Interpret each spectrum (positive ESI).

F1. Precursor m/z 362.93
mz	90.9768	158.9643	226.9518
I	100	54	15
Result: Probably not a sample metabolite as such: salt cluster ion, C2H9O10SNa6+. It comes off at 780 s.

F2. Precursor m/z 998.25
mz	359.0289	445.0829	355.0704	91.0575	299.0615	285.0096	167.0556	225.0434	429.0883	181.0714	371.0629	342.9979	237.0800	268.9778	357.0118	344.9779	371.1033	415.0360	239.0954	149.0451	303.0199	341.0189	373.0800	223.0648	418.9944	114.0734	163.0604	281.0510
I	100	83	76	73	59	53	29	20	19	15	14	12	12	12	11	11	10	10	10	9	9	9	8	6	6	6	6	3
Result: Likely siloxane background ion. It comes off at 780 s.

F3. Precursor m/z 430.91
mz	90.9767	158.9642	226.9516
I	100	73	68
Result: Likely inorganic or metal-containing ion. It comes off at 781 s.

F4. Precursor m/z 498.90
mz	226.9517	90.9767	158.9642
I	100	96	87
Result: Probably not a sample metabolite as such: salt cluster ion, C7H3O10F6Na6+. It comes off at 782 s.

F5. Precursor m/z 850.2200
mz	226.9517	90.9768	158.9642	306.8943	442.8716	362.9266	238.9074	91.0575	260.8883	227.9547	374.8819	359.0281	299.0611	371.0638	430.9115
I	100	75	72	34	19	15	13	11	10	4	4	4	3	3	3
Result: Likely siloxane background ion. This scan alone may not settle the call. It comes off at 784 s.

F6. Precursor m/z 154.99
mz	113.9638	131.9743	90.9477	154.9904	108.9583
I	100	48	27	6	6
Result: Likely inorganic or metal-containing ion. It comes off at 793 s.

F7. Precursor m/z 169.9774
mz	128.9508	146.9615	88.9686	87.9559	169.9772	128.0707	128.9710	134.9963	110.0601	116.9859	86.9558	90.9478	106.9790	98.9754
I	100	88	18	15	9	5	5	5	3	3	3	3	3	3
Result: Likely inorganic or metal-containing ion. It comes off at 793 s.

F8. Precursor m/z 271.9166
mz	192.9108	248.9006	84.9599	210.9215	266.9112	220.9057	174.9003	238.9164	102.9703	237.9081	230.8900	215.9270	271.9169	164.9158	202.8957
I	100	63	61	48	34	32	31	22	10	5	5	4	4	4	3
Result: Likely inorganic or metal-containing ion. It comes off at 794 s.

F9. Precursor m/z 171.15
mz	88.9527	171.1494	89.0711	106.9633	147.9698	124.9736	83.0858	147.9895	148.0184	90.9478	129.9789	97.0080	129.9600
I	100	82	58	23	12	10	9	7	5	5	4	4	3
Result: Low-mass fragments fit 89.0711 C3H9N2O+, 83.0858 C6H11+. It comes off at 794 s.

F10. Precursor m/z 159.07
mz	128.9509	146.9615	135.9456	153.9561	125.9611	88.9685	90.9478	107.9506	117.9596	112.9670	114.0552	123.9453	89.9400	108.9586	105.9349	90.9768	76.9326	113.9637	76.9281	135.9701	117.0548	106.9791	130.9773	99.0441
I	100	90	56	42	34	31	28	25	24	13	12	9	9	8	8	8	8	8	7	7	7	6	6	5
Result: Likely inorganic or metal-containing ion. It comes off at 794 s.

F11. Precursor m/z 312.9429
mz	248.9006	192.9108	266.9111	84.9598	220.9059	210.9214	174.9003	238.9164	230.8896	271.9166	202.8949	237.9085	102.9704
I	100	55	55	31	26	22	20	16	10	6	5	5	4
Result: Likely inorganic or metal-containing ion. It comes off at 795 s.

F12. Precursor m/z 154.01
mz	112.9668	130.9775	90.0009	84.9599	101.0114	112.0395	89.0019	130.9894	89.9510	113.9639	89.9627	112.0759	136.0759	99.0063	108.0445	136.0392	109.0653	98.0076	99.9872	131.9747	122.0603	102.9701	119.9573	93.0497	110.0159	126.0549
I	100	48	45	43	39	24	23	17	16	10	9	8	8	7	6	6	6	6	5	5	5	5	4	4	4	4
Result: Unassigned. It comes off at 795 s.

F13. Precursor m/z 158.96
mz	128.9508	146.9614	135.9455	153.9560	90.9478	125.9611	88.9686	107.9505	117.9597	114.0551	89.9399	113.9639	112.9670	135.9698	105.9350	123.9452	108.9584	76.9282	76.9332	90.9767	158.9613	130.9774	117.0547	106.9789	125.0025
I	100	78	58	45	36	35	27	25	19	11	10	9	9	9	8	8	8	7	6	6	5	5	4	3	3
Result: Likely inorganic or metal-containing ion. It comes off at 795 s.

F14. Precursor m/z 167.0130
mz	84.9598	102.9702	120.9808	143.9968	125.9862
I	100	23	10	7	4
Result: Likely inorganic or metal-containing ion. It comes off at 796 s.

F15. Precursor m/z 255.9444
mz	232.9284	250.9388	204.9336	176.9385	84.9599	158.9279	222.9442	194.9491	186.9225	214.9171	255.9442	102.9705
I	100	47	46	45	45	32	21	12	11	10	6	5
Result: Likely inorganic or metal-containing ion. It comes off at 796 s.

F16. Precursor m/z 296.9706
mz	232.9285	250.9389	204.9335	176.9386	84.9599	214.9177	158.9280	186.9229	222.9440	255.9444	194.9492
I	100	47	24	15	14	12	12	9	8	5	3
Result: Likely inorganic or metal-containing ion. It comes off at 796 s.

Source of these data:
Source given for the study: environmental samples
Instrument: Q Exactive
Preparation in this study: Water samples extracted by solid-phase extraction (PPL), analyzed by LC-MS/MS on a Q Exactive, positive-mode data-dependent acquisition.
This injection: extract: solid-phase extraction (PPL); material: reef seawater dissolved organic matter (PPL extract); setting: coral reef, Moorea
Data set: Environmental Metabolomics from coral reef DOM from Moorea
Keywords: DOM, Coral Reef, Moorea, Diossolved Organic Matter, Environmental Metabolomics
